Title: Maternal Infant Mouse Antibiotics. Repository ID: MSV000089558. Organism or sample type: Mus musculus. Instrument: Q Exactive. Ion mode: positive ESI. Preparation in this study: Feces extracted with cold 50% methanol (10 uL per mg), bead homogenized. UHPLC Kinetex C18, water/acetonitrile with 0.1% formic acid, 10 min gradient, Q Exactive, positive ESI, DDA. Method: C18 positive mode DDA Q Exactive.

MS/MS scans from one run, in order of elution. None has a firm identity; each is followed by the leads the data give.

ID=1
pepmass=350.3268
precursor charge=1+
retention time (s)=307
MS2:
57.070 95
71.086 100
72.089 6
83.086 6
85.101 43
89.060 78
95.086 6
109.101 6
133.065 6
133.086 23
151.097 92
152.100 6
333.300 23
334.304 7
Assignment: Neutral losses: NH3 to 333.300. Main product ions: 71.086 C5H11+, 57.070 C4H9+. [M+NH4]+ of C19H40O4; a weak lead is 2-[2-(2-tridecoxyethoxy)ethoxy]ethanol, CCCCCCCCCCCCCOCCOCCOCCO or something close to it. Likely class: Organooxygen compounds. Confidence 0.57.
Chance of each structure for C19H40O4 [M+NH4]+: 2-[2-(2-tridecoxyethoxy)ethoxy]ethanol, CCCCCCCCCCCCCOCCOCCOCCO, p=57%; 2-[2-[2-(11-methyldodecoxy)ethoxy]ethoxy]ethanol, CC(C)CCCCCCCCCCOCCOCCOCCO, p=7%; not listed, p=36%

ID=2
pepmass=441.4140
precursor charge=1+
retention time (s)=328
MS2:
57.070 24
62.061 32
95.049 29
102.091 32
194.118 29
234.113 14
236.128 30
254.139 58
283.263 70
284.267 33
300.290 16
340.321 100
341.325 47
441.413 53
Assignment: Tentative composition C27H54NO3+. The selected precursor is its M+1 isotope peak. Confidence 0.52.

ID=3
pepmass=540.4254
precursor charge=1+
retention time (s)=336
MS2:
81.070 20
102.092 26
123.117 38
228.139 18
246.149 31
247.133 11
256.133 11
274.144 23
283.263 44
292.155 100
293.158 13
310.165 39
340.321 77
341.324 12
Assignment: C31H58NO6+; most likely C31H57NO6 as [M+H]+. No structure assigned. This scan alone may not settle the call. Confidence 0.75.
Chance of each structure for C31H57NO6 [M+H]+: CCCCCCCCCCCCCCCC(=O)OCCN1C(C)(C)CC(OC(=O)CCC(=O)O)CC1(C)C (in silico), p=15%; not listed, p=85%

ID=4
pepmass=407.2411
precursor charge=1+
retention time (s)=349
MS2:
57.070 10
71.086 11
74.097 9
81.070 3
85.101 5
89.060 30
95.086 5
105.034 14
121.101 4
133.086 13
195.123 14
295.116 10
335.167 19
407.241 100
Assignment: Fragments with one fitting formula: 133.086 C6H13O3+, 89.060 C4H9O2+, 74.097 C4H12N+, 71.086 C5H11+, 57.070 C4H9+.

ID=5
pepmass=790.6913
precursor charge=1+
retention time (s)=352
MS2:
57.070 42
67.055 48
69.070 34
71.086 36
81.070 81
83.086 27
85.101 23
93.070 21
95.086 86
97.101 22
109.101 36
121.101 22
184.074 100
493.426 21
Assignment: Fragments with one fitting formula: 109.101 C8H13+, 95.086 C7H11+, 81.070 C6H9+, 67.055 C5H7+, 57.070 C4H9+.

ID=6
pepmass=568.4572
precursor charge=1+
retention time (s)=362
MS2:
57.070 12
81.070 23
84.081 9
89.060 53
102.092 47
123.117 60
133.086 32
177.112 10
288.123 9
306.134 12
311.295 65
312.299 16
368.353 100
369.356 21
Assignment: Fragment formulas: 368.353 C23H46NO2+, 311.295 C20H39O2+, 123.117 C9H15+, 102.092 C5H12NO+, 81.070 C6H9+, 57.070 C4H9+. Tentative composition C33H62NO6+. Confidence 0.68.

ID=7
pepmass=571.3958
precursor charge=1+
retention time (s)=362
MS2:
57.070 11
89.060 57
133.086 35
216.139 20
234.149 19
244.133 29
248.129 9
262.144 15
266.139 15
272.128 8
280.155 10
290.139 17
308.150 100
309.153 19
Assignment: Tentative composition C30H55N2O8+. This scan alone may not settle the call. Confidence 0.75.

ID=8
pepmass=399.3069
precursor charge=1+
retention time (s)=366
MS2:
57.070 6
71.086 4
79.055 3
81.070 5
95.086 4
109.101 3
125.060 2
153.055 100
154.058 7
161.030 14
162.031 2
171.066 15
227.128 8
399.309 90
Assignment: Fragments with one fitting formula: 171.066 C8H11O4+, 153.055 C8H9O3+, 81.070 C6H9+, 57.070 C4H9+.

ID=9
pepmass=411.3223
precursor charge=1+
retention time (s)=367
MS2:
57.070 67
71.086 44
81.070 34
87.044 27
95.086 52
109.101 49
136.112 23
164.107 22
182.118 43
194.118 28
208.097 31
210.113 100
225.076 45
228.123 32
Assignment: Tentative composition C23H43N2O4+. This ion alone may not settle the call. Confidence 0.66.

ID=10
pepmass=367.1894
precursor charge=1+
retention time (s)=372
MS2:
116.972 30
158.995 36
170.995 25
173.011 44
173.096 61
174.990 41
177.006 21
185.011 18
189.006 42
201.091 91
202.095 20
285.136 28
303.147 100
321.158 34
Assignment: No confident match or formula.

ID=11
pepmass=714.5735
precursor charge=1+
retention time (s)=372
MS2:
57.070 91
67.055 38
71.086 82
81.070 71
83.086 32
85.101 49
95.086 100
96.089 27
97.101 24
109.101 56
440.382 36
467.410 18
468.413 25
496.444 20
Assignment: Tentative composition C43H78NaO6+.

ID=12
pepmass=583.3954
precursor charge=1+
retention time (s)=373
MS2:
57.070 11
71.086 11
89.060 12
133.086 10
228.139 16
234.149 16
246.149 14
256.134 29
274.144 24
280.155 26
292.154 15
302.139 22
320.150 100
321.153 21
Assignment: Fragments with one fitting formula: 133.086 C6H13O3+, 89.060 C4H9O2+, 71.086 C5H11+, 57.070 C4H9+. Tentative formulas, best first: C31H55N2O8+ (score 0.74, explains 94%).

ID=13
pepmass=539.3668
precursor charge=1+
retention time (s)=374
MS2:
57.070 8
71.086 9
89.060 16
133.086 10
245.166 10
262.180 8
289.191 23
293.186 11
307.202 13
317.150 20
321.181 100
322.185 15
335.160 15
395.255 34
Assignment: Fragments with one fitting formula: 133.086 C6H13O3+, 89.060 C4H9O2+, 71.086 C5H11+, 57.070 C4H9+.

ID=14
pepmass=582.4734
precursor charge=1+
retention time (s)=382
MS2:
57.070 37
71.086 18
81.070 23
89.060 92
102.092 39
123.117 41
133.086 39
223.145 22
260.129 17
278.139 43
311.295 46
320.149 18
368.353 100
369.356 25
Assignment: Assigned ions: 368.353 C23H46NO2+, 311.295 C20H39O2+, 278.139 C15H20NO4+, 123.117 C9H15+. Tentative composition C34H64NO6+. Confidence 0.55.

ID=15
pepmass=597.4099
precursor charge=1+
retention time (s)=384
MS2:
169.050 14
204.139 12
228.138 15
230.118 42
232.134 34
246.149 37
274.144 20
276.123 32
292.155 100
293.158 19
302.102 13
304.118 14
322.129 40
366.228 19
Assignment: Fragments with one fitting formula: 169.050 C8H9O4+.
